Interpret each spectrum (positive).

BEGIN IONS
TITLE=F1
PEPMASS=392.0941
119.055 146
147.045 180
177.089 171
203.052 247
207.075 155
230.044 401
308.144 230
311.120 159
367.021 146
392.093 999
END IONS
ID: Ion formula probably C16H19NNaO9+. A better scan would help confirm this. Retention 74 s.

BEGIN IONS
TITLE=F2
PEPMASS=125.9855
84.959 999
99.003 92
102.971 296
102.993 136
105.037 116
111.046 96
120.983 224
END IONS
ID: Likely calcium adduct ion: CaC3H4NO2+. Retention 77 s.

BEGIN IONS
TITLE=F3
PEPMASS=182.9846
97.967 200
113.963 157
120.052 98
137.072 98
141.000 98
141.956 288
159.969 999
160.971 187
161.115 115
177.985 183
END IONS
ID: Reads as inorganic or metal-containing ion. A better scan would help confirm this. Retention 80 s.

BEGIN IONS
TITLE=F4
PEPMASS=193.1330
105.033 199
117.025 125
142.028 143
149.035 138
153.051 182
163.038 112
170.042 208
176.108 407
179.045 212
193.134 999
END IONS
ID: Ion formula C11H17N2O+; adduct and structure open. A better scan would help confirm this. Retention 83 s.

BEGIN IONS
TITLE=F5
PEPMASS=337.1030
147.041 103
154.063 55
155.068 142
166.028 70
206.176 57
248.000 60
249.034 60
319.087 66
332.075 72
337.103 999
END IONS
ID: No confident formula. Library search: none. Retention 83 s.

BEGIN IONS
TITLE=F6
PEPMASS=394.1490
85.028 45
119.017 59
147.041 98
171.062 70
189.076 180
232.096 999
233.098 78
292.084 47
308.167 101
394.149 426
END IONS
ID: Precursor loses C6H10O5 to 232.096. Ion formula probably C19H24NO8+. A better scan would help confirm this. Retention 83 s.

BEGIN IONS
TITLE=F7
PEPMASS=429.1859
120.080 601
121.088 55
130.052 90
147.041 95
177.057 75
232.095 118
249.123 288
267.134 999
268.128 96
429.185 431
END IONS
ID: Precursor loses C6H10O5 to 267.134, C6H12O6 to 249.123. Ion C19H29N2O9+, likely [M+H]+ of C19H28N2O9; structure open. Retention 84 s.

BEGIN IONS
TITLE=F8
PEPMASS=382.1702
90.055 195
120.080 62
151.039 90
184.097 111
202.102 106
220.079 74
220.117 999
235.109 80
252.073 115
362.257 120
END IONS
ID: Precursor loses C6H10O5 to 220.117. Tentatively CC(C)(COC1OC(CO)C(O)C(O)C1O)C(O)C(=O)NCCC(=O)O or a related isomer (C15H27NO10, [M+H]+). Likely class: Fatty Acyls. A better scan would help confirm this. Retention 85 s.
Chance of each structure for C15H27NO10 [M+H]+: CC(C)(COC1OC(CO)C(O)C(O)C1O)C(O)C(=O)NCCC(=O)O: 0.21; other: 0.79

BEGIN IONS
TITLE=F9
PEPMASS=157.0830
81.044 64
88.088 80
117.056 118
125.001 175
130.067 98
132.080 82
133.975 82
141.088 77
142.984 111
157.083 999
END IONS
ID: Ion formula C6H14NaO3+; adduct and structure open. Another ion of the same compound would help confirm this. Retention 85 s.

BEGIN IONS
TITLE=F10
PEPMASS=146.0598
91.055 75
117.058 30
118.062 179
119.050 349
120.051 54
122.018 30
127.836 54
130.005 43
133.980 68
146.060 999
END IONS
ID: Precursor loses HCN to 119.050. Ion formula C9H8NO+; adduct and structure open. A better scan would help confirm this. Retention 86 s.

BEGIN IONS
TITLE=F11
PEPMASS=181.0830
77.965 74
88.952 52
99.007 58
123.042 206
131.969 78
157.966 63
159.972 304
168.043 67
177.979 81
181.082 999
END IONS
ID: Reads as inorganic or metal-containing ion. A better scan would help confirm this. Retention 87 s.

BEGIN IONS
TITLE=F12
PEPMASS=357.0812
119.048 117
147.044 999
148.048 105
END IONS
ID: Likely Coumaroyl + C6H9O8, O=C(C=Cc1ccc(O)cc1)OC(C(=O)O)C(O)C(O)C(O)C(=O)O (C15H16O10, [M+H]+). Retention 88 s.
Chance of each structure for C15H16O10 [M+H]+: Coumaroyl + C6H9O8, O=C(C=Cc1ccc(O)cc1)OC(C(=O)O)C(O)C(O)C(O)C(=O)O: 0.80; other: 0.20

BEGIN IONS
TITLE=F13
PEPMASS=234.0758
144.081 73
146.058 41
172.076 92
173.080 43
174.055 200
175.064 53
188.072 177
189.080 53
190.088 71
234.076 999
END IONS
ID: Precursor loses C2H4O2 to 174.055. Ion formula probably C12H12NO4+. A better scan would help confirm this. Retention 89 s.

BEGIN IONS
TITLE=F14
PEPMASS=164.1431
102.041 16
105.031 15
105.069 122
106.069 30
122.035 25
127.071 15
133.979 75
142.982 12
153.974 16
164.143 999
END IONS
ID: Precursor loses C3H9N to 105.069. Ion formula C11H18N+; adduct and structure open. Retention 89 s.

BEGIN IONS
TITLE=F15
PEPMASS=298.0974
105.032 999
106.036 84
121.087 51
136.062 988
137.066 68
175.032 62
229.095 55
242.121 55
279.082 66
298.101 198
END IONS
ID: Likely 5'-methylthioadenosine, CSCC1OC(n2cnc3c(N)ncnc32)C(O)C1O (C11H15N5O3S, [M+H]+). Retention 91 s.
Chance of each structure for C11H15N5O3S [M+H]+: 5'-methylthioadenosine, CSCC1OC(n2cnc3c(N)ncnc32)C(O)C1O: 0.74; other: 0.26

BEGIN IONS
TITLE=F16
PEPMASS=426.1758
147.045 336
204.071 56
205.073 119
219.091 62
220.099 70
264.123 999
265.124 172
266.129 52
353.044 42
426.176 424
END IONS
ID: Precursor loses C6H10O5 to 264.123. Ion C20H28NO9+, likely [M+H]+ of C20H27NO9; structure open. Retention 92 s.

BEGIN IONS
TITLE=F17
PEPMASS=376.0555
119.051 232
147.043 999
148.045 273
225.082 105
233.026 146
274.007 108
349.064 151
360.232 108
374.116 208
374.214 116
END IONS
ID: Ion formula probably C16H14ClF3NO4+. Retention 94 s.

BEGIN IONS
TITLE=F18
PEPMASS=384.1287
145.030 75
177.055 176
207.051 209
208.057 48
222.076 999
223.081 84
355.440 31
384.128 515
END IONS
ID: Precursor loses C6H10O5 to 222.076. Ion C17H22NO9+, likely [M+H]+ of C17H21NO9; structure open. Retention 95 s.

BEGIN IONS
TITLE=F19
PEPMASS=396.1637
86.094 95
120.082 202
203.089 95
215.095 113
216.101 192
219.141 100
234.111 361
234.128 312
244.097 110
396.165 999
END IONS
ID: Precursor loses C6H10O5 to 234.111, C6H12O6 to 216.101. Ion C19H26NO8+, likely [M+H]+ of C19H25NO8; structure open. A better scan would help confirm this. Retention 95 s.

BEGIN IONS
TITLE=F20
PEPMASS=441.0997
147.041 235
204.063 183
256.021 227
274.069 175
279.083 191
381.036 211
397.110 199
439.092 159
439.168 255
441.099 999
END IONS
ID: Precursor loses CO2 to 397.110. Ion formula probably C17H22NaO12+. A better scan would help confirm this. Retention 95 s.

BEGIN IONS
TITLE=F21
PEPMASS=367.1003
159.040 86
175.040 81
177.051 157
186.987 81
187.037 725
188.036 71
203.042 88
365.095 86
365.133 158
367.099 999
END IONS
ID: Precursor loses C6H12O6 to 187.037. Ion C15H20NaO9+, likely [M+Na]+ of C15H20O9; structure open. A better scan would help confirm this. Retention 96 s.

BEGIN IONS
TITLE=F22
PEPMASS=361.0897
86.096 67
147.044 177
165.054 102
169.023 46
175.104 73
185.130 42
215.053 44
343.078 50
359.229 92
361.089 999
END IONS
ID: Precursor loses H2O to 343.078. Fragments with one fitting formula: 169.023 C6H5N2O4+, 86.096 C5H12N+. Often a marker: 86.096 (leucine or isoleucine immonium); isomers are possible. No confident formula. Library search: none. Retention 97 s.

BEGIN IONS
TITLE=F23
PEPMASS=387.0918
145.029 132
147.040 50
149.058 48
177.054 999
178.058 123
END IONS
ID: Ion C16H19O11+, likely [M+H]+ of C16H18O11; structure open. A better scan would help confirm this. Retention 97 s.
Chance of each structure for C16H18O11 [M+H]+: O-Feruloylgalactaric acid, COc1cc(C=CC(=O)OC(C(=O)O)C(O)C(O)C(O)C(=O)O)ccc1O: 0.23; other: 0.77

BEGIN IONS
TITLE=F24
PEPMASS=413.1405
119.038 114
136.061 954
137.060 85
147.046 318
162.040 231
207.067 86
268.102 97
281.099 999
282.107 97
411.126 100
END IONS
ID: Precursor loses C5H8O4 to 281.099. Likely N6-Threonylcarbamoyladenosine, CC(O)C(NC(=O)Nc1ncnc2c1ncn2C1OC(CO)C(O)C1O)C(=O)O (C15H20N6O8, [M+H]+). Likely class: Purine nucleosides. Retention 98 s.
Chance of each structure for C15H20N6O8 [M+H]+: N6-Threonylcarbamoyladenosine, CC(O)C(NC(=O)Nc1ncnc2c1ncn2C1OC(CO)C(O)C1O)C(=O)O: 0.75; CC(O)C(NC(=O)N(c1ncnc2nc[nH]c12)C1OC(CO)C(O)C1O)C(=O)O: 0.04; CC(O)C(N)C(=O)OC(=O)Nc1ncnc2c1ncn2C1OC(CO)C(O)C1O: 0.03; other: 0.18

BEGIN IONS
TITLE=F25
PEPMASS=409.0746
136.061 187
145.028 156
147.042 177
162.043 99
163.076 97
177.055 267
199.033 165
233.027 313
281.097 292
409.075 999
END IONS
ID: Ion formula probably C16H18NaO11+. Retention 98 s.

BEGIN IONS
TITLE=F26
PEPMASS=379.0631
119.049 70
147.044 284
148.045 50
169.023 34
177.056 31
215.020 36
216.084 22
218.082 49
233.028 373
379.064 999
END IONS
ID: Tentatively Coumaroyl + C6H9O8, O=C(C=Cc1ccc(O)cc1)OC(C(=O)O)C(O)C(O)C(O)C(=O)O or a related isomer (C15H16O10, [M+Na]+). A better scan would help confirm this. Retention 99 s.
Chance of each structure for C15H16O10 [M+Na]+: Coumaroyl + C6H9O8, O=C(C=Cc1ccc(O)cc1)OC(C(=O)O)C(O)C(O)C(O)C(=O)O: 0.22; other: 0.78

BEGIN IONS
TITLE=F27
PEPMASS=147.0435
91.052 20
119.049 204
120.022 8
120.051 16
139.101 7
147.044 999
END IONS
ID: Precursor loses CO to 119.049. Ion formula C9H7O2+; adduct and structure open. A better scan would help confirm this. Retention 100 s.

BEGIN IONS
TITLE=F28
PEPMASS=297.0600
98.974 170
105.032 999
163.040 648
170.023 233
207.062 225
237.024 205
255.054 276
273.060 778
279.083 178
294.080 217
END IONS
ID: Ion formula probably C13H13O8+. A better scan would help confirm this. Much of the strong signal is not assigned to this ion. Retention 105 s.

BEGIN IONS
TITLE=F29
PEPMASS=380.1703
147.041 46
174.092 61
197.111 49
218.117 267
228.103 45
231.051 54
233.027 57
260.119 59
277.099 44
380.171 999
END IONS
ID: Precursor loses C6H10O5 to 218.117. Ion formula C19H26NO7+; adduct and structure open. A better scan would help confirm this. Retention 106 s.

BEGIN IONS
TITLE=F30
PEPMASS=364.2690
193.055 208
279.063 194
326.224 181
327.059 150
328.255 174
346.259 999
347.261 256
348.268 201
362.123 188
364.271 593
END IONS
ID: Precursor loses H2O to 346.259. Ion formula C18H38NO6+; adduct and structure open. A better scan would help confirm this. Much of the strong signal is not assigned to this ion. Retention 107 s.

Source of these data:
Organism or sample type: Citrus sinensis
Instrument: maXis 4G
Preparation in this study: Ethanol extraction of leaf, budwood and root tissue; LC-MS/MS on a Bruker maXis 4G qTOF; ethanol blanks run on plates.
Strain: Valencia scion
Material: Roots
Disease rating: 5
Health: Sick
Setting: orchard grove
Genotype: rootstock Swingle
Extract: ethanol
Dataset: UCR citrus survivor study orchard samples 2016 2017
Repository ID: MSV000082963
